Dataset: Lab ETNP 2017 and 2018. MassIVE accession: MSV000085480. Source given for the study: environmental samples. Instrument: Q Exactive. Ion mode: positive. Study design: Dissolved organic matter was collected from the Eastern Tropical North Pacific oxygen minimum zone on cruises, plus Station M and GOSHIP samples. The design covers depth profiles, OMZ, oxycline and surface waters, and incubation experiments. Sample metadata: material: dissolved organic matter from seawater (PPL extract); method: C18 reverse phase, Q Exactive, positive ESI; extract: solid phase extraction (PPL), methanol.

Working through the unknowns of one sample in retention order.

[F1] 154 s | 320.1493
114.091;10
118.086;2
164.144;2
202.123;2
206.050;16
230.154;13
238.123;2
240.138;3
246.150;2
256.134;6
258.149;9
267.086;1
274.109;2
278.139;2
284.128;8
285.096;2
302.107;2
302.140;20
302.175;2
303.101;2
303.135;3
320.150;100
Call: Ion formula probably C17H22NO5+. Estimated probability 0.80.
Peak formulas, by exact mass: 320.150 = precursor; 302.140 = C17H20NO4+ loss of H2O; 284.128 = C17H18NO3+ loss of 2 H2O; 278.139 = C15H20NO4+ loss of C2H2O; 274.109 = C15H16NO4+ loss of C2H6O; 258.149 = C16H20NO2+ loss of CH2O3; 256.134 = C16H18NO2+ loss of CH2O2 + H2O; 246.150 = C15H20NO2+ loss of C2H2O3; 240.138 = C16H18NO+ loss of CH4O4; 238.123 = C16H16NO+ loss of CH6O4; 230.154 = C15H20NO+ loss of C2H2O4; 202.123 = C13H16NO+ loss of C4H6O4; 164.144 = C11H18N+ loss of C6H4O5; 118.086 = C5H12NO2+; 114.091 = C6H12NO+

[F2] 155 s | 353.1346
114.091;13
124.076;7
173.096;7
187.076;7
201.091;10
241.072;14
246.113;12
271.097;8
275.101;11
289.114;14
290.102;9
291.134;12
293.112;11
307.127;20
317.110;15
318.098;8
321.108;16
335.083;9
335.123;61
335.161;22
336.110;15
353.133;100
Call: Ion formula probably C16H21N2O7+. Estimated probability 0.53.
Peak formulas, by exact mass: 353.133 = precursor; 335.123 = C16H19N2O6+ loss of H2O; 321.108 = C15H17N2O6+ loss of CH4O; 318.098 = C16H16NO6+ loss of H2O + NH3; 291.134 = C15H19N2O4+ loss of CH2O3; 290.102 = C15H16NO5+ loss of CH5NO2; 275.101 = C11H17NO7+•; 246.113 = C14H16NO3+ loss of C2H5NO4; 241.072 = C14H11NO3+•; 201.091 = C13H13O2+ loss of C3H8N2O5; 187.076 = C12H11O2+ loss of C4H10N2O5; 173.096 = C12H13O+ loss of C4H8N2O6; 124.076 = C7H10NO+; 114.091 = C6H12NO+

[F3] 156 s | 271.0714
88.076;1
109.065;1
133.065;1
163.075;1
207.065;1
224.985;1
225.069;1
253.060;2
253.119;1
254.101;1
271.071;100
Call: Ion formula probably C14H11N2O4+.

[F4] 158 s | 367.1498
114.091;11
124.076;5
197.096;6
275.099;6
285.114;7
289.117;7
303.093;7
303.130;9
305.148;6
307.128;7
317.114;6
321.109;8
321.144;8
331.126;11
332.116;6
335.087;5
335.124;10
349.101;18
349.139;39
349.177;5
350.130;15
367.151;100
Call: Ion formula probably C17H23N2O7+. This ion alone may not settle the call. Estimated probability 0.68.
Peak formulas, by exact mass: 367.151 = precursor; 349.139 = C17H21N2O6+ loss of H2O; 335.124 = C16H19N2O6+ loss of CH4O; 321.144 = C16H21N2O5+ loss of CH2O2; 321.109 = C15H17N2O6+ loss of C2H6O; 317.114 = C16H17N2O5+ loss of CH6O2; 307.128 = C15H19N2O5+ loss of C2H4O2; 305.148 = C16H21N2O4+ loss of CH2O3; 289.117 = C15H17N2O4+ loss of C2H6O3; 275.099 = C11H17NO7+•; 197.096 = C14H13O+ loss of C3H10N2O6; 124.076 = C7H10NO+; 114.091 = C6H12NO+

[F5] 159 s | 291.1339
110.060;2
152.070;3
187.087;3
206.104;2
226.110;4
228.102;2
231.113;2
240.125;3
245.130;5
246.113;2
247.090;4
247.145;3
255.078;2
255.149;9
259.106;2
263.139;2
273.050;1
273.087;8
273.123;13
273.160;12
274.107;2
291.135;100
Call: Ion formula probably C15H19N2O4+.

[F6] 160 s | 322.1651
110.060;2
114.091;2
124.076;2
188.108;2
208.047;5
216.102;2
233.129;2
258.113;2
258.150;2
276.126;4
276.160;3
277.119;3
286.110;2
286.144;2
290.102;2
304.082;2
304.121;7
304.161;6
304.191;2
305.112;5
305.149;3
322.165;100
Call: Ion formula probably C17H24NO5+.

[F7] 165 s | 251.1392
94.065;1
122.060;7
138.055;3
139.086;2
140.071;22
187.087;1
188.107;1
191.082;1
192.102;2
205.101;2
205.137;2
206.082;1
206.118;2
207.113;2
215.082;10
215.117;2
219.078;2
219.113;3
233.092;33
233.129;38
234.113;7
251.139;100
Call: Likely formula C13H18N2O3 ([M+H]+, ion C13H19N2O3+). Estimated probability 0.89.
Peak formulas, by exact mass: 251.139 = precursor; 234.113 = C13H16NO3+ loss of NH3; 233.129 = C13H17N2O2+ loss of H2O; 219.113 = C12H15N2O2+ loss of CH4O; 215.117 = C13H15N2O+ loss of 2 H2O; 207.113 = C11H15N2O2+ loss of C2H4O; 206.118 = C12H16NO2+ loss of CH3NO; 192.102 = C11H14NO2+ loss of C2H5NO; 140.071 = C7H10NO2+ loss of C6H9NO; 139.086 = C7H11N2O+ loss of C6H8O2; 138.055 = C7H8NO2+ loss of C6H11NO; 122.060 = C7H8NO+ loss of C6H11NO2
Chance of each structure for C13H18N2O3 [M+H]+: Cladosin C (major tautomer), CC(C)=C1NC(=O)C(C(=N)C=CCC(C)O)=C1O, p=0.14; not listed, p=0.86

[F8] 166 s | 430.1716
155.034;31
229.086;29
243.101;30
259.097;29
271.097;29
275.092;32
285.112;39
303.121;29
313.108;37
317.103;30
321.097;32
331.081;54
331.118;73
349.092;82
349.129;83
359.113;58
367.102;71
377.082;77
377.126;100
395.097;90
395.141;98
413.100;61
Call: Composition C19H28NO10+; not identified further. Estimated probability 1.00.
Peak formulas, by exact mass: 367.102 = C17H19O9+ loss of C2H9NO; 359.113 = C19H19O7+ loss of H9NO3; 349.129 = C18H21O7+ loss of CH7NO3; 349.092 = C17H17O8+ loss of C2H11NO2; 331.118 = C18H19O6+ loss of CH9NO4; 331.081 = C17H15O7+ loss of C2H13NO3; 321.097 = C16H17O7+ loss of C3H11NO3; 317.103 = C17H17O6+ loss of C2H11NO4; 313.108 = C18H17O5+ loss of CH11NO5; 303.121 = C17H19O5+ loss of C2H9NO5; 285.112 = C17H17O4+ loss of C2H11NO6; 271.097 = C16H15O4+ loss of C3H13NO6; 229.086 = C14H13O3+; 155.034 = C7H7O4+

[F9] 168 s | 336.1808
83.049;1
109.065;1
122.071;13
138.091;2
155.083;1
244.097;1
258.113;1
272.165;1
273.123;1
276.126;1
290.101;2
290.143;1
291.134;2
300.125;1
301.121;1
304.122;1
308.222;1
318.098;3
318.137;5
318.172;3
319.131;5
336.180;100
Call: Ion formula probably C18H26NO5+. The call may need more than this one scan.

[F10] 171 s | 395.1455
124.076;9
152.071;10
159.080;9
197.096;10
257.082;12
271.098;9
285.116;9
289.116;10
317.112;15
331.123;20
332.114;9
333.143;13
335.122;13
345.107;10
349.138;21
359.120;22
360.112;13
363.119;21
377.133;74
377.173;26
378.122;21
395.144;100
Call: Precursor loses CH4O to 363.119. Low-mass fragments fit 152.071 C8H10NO2+, 124.076 C7H10NO+.

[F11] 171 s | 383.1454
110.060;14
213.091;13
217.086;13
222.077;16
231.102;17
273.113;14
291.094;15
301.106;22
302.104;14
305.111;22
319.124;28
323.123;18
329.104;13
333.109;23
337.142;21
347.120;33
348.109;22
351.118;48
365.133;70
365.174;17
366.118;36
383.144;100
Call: Ion formula probably C17H23N2O8+. This scan alone may not settle the call. Estimated probability 0.87.
Peak formulas, by exact mass: 383.144 = precursor; 366.118 = C17H20NO8+ loss of NH3; 365.133 = C17H21N2O7+ loss of H2O; 351.118 = C16H19N2O7+ loss of CH4O; 348.109 = C17H18NO7+ loss of H2O + NH3; 333.109 = C16H17N2O6+ loss of CH6O2; 323.123 = C15H19N2O6+ loss of C2H4O2; 305.111 = C12H19NO8+•; 302.104 = C16H16NO5+ loss of CH7NO3; 291.094 = C11H17NO8+•; 273.113 = C16H17O4+ loss of CH6N2O4; 231.102 = C14H15O3+ loss of C3H8N2O5; 222.077 = C11H12NO4+ loss of C6H11NO4; 217.086 = C13H13O3+ loss of C4H10N2O5; 213.091 = C14H13O2+ loss of C3H10N2O6; 110.060 = C6H8NO+

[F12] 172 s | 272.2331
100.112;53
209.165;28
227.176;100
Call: Candidate ion formulas, none certain: C14H30N3O2+ (score 0.86, explains 100%). Top candidate: [M+H]+ of C14H29N3O2. If C14H30N3O2+: fragments: 227.176 C12H23N2O2+, 209.165 C12H21N2O+, 100.112 C6H14N+. Precursor loses C2H7N to 227.176.

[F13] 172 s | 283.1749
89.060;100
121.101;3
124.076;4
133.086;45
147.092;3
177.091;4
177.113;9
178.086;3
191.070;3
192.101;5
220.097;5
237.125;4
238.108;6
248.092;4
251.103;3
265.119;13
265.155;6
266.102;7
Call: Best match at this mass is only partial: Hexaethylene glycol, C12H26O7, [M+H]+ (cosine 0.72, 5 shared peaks). Candidate ion formulas, none certain: C12H27O7+ (score 0.38, explains 42%). Low-mass fragments fit 133.086 C6H13O3+, 89.060 C4H9O2+.

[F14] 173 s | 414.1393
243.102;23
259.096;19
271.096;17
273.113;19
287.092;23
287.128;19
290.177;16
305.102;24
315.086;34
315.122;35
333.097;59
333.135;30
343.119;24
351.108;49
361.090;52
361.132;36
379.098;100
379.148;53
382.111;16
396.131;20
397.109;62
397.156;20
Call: Likely formula C18H20O10 ([M+NH4]+, ion C18H24NO10+).

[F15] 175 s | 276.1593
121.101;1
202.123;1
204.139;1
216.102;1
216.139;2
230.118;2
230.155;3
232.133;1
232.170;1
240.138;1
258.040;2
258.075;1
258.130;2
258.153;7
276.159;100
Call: Ion formula probably C16H22NO3+. Estimated probability 0.80.
Peak formulas, by exact mass: 276.159 = precursor; 240.138 = C16H18NO+ loss of 2 H2O; 232.170 = C15H22NO+ loss of CO2; 232.133 = C14H18NO2+ loss of C2H4O; 230.155 = C15H20NO+ loss of CH2O2; 230.118 = C14H16NO2+ loss of C2H6O; 216.139 = C14H18NO+ loss of C2H4O2; 216.102 = C13H14NO2+ loss of C3H8O; 204.139 = C13H18NO+ loss of C3H4O2; 202.123 = C13H16NO+ loss of C3H6O2; 121.101 = C9H13+ loss of C7H9NO3
Chance of each structure for C16H21NO3 [M+H]+: Annotine, CC12CC34C5CCCN3CC=CC4(O)C1CC5OC2=O, p=0.09; Annotinine, CC1CC23C4CCCN2CC2OC2C13C1CC4OC1=O, p=0.04; O=C1CC2=C(CCCN3CCC4=CCC(O)CC423)CO1, p=0.04; not listed, p=0.83

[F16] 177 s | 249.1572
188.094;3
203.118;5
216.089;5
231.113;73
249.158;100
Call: Composition C12H22N2NaO2+; not identified further. This ion alone may not settle the call.

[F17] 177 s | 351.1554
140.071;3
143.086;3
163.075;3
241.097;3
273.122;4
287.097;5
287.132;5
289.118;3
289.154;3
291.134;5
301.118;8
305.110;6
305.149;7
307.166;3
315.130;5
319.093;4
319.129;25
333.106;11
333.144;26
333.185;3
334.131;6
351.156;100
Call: Ion formula probably C17H23N2O6+. Estimated probability 0.85.
Peak formulas, by exact mass: 351.156 = precursor; 333.144 = C17H21N2O5+ loss of H2O; 319.129 = C16H19N2O5+ loss of CH4O; 307.166 = C16H23N2O4+ loss of CO2; 305.149 = C16H21N2O4+ loss of CH2O2; 301.118 = C16H17N2O4+ loss of CH6O2; 291.134 = C15H19N2O4+ loss of C2H4O2; 289.154 = C16H21N2O3+ loss of CH2O3; 289.118 = C15H17N2O4+ loss of C2H6O2; 273.122 = C12H19NO6+•; 241.097 = C14H13N2O2+ loss of C3H10O4; 163.075 = C10H11O2+ loss of C7H12N2O4; 143.086 = C11H11+; 140.071 = C7H10NO2+

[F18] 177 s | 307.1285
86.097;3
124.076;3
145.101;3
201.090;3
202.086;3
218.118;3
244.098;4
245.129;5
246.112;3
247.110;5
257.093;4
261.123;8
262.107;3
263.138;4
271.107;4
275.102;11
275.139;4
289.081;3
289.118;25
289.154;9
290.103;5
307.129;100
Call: Ion formula probably C15H19N2O5+. Estimated probability 0.85.
Peak formulas, by exact mass: 307.129 = precursor; 290.103 = C15H16NO5+ loss of NH3; 289.118 = C15H17N2O4+ loss of H2O; 275.102 = C14H15N2O4+ loss of CH4O; 271.107 = C15H15N2O3+ loss of 2 H2O; 263.138 = C14H19N2O3+ loss of CO2; 262.107 = C14H16NO4+ loss of CH3NO; 261.123 = C14H17N2O3+ loss of CH2O2; 257.093 = C14H13N2O3+ loss of CH6O2; 246.112 = C14H16NO3+ loss of CH3NO2; 245.129 = C14H17N2O2+ loss of CH2O3; 218.118 = C13H16NO2+ loss of C2H3NO3; 202.086 = C12H12NO2+ loss of C3H7NO3; 145.101 = C11H13+ loss of C4H6N2O5; 124.076 = C7H10NO+ loss of C8H9NO4; 86.097 = C5H12N+

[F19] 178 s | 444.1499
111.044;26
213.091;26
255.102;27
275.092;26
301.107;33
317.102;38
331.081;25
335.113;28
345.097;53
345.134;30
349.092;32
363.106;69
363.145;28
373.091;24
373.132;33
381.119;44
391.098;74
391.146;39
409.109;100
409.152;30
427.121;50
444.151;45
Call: Composition C19H26NO11+; not identified further. Estimated probability 1.00.
Peak formulas, by exact mass: 444.151 = precursor; 391.146 = C16H25NO10+•; 381.119 = C18H21O9+ loss of CH5NO2; 373.091 = C19H17O8+ loss of H9NO3; 349.092 = C17H17O8+ loss of C2H9NO3; 345.097 = C18H17O7+ loss of CH9NO4; 335.113 = C17H19O7+ loss of C2H7NO4; 331.081 = C17H15O7+ loss of C2H11NO4; 317.102 = C17H17O6+ loss of C2H9NO5; 301.107 = C17H17O5+ loss of C2H9NO6; 275.092 = C15H15O5+ loss of C4H11NO6; 255.102 = C16H15O3+ loss of C3H11NO8; 213.091 = C14H13O2+; 111.044 = C6H7O2+

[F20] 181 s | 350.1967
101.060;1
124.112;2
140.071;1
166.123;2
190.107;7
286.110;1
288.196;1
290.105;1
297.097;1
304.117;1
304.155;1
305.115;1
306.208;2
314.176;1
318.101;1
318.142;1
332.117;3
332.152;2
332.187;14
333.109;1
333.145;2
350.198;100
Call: Ion formula probably C19H28NO5+. This scan alone may not settle the call. Estimated probability 0.83.
Peak formulas, by exact mass: 350.198 = precursor; 332.187 = C19H26NO4+ loss of H2O; 314.176 = C19H24NO3+ loss of 2 H2O; 306.208 = C18H28NO3+ loss of CO2; 304.155 = C17H22NO4+ loss of C2H6O; 288.196 = C18H26NO2+ loss of CH2O3; 190.107 = C8H16NO4+ loss of C11H12O; 166.123 = C10H16NO+ loss of C9H12O4; 140.071 = C7H10NO2+; 124.112 = C8H14N+; 101.060 = C5H9O2+

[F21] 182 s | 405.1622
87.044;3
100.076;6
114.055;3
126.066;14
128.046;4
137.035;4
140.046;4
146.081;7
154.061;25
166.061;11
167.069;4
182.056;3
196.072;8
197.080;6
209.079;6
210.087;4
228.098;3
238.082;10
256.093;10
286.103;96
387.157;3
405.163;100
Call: Candidate ion formulas, none certain: C15H25N4O9+ (score 0.39, explains 100%). Low-mass fragments fit 154.061 C6H8N3O2+, 146.081 C6H12NO3+, 126.066 C5H8N3O+, 100.076 C5H10NO+.

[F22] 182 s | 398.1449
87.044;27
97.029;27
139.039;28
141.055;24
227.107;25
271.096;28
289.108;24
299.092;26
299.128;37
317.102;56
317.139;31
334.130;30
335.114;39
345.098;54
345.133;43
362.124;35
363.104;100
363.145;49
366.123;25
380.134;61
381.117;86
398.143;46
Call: Composition C18H24NO9+; not identified further. Estimated probability 0.99.
Peak formulas, by exact mass: 398.143 = precursor; 381.117 = C18H21O9+ loss of NH3; 380.134 = C18H22NO8+ loss of H2O; 362.124 = C18H20NO7+ loss of 2 H2O; 345.098 = C18H17O7+ loss of 2 H2O + NH3; 335.114 = C17H19O7+ loss of CH5NO2; 334.130 = C17H20NO6+ loss of CH2O2 + H2O; 317.102 = C17H17O6+ loss of CH7NO3; 299.092 = C17H15O5+ loss of CH9NO4; 289.108 = C16H17O5+ loss of C2H7NO4; 271.096 = C16H15O4+ loss of C2H9NO5; 227.107 = C15H15O2+ loss of C3H9NO7; 141.055 = C7H9O3+; 139.039 = C7H7O3+; 97.029 = C5H5O2+; 87.044 = C4H7O2+
